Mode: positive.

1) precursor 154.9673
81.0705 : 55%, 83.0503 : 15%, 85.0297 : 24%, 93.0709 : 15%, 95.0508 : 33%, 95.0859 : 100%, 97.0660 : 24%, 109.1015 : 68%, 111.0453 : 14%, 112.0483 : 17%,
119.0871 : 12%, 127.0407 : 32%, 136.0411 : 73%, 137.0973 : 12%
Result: No annotation. Eluted at 11 s.

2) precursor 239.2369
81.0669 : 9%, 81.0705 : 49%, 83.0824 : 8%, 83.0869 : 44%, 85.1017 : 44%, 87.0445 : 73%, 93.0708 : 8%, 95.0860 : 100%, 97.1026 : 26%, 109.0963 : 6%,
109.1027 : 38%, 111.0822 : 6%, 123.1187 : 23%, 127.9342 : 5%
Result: Tentatively Palmitic acid, CCCCCCCCCCCCCCCC(=O)O or a related isomer (C16H32O2, [M+H-H2O]+). Eluted at 19 s.

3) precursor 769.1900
185.0448 : 35% (C8H9O5+), 203.0552 : 5% (C8H11O6+), 231.0506 : 19% (C9H11O7+), 279.0941 : 4%, 280.0166 : 5%, 306.0497 : 4%, 326.0749 : 5%, 366.0787 : 100% (C23H12NO4+), 367.0900 : 15% (C17H16N2NaO6+), 382.0596 : 4%,
426.1011 : 61% (C16H21NNaO11+), 427.1110 : 6%, 553.4510 : 4%, 736.2018 : 4%
Result: Likely DIMBOA + O-Hex, COc1ccc2c(c1)OC(OC1OC(CO)C(O)C(O)C1O)C(=O)N2O or a close isomer (C15H19NO10, [2M+Na]+). Another ion of the same compound would help confirm this. Confidence 0.81. Eluted at 55 s.

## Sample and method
Source: Zea mays
Mass spectrometer: Q-Exactive
Sample: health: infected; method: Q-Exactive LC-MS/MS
Data set: 3D-Maize I
